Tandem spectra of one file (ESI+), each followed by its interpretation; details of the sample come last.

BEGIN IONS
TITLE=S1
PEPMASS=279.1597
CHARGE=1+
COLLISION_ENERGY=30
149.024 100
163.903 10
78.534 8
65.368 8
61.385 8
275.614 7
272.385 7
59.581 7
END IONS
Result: Likely formula C16H22O4 ([M+H]+, ion C16H23O4+). A better scan would help confirm this. Elutes at 4.4 min.
Peaks:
  149.024 C8H5O3+ (C8H18O lost)
Candidates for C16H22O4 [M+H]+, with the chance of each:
  Dibutyl phthalate, CCCCOC(=O)c1ccccc1C(=O)OCCCC, p=0.30
  Diisobutyl phthalate, CC(C)COC(=O)c1ccccc1C(=O)OCC(C)C, p=0.03
  Octyl hydrogen phthalate, CCCCCCCCOC(=O)c1ccccc1C(=O)O, p=0.03
  other, p=0.64

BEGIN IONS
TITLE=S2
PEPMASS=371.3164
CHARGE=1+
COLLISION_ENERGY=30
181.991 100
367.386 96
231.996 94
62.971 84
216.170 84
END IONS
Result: Ion formula C22H43O4+; adduct and structure open. A better scan would help confirm this. Some main peaks are unassigned, so the spectrum may be mixed. Elutes at 4.4 min.

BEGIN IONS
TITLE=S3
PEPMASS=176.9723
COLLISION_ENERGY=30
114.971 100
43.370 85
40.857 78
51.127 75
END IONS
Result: Reads as inorganic or metal-containing ion. A better scan would help confirm this. Elutes at 4.4 min.

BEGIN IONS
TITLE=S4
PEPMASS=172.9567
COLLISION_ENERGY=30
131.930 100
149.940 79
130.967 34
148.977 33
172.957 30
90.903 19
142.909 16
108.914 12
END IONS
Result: Reads as inorganic or metal-containing ion. Elutes at 4.5 min.

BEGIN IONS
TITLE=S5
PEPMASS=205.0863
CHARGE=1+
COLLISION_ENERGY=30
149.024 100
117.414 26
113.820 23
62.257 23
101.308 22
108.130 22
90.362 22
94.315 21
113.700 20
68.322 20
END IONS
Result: Ion formula C12H13O3+; adduct and structure open. A better scan would help confirm this. Some main peaks are unassigned, so the spectrum may be mixed. Elutes at 4.4 min.

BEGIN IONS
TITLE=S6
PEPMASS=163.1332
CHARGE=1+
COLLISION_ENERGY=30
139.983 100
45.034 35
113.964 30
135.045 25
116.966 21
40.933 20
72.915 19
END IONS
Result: Ion formula probably C8H19O3+. Some main peaks are unassigned, so the spectrum may be mixed. Elutes at 4.4 min.

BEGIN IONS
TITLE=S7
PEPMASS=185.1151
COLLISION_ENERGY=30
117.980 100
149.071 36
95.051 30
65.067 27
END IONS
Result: Ion formula probably C8H18NaO3+. This ion alone may not settle the call. Some main peaks are unassigned, so the spectrum may be mixed. The spectrum may be mixed. Elutes at 4.4 min.

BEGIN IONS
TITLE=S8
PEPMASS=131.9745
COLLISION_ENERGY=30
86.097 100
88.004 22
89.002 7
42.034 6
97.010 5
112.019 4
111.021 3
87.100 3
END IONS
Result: No confident formula. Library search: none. The spectrum may be mixed. Elutes at 4.5 min.

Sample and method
Instrument: Thermo Orbitrap Exploris 120
Group: psychrophile
Material: sterilized milk culture
Strain: isolate A40
Treatment: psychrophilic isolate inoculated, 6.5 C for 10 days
Method: positive ion mode
Sample: chromatography: Reversed phase; ACQUITY UPLC HSS T3 (150 x 2.1mm,1.8um)
Dataset: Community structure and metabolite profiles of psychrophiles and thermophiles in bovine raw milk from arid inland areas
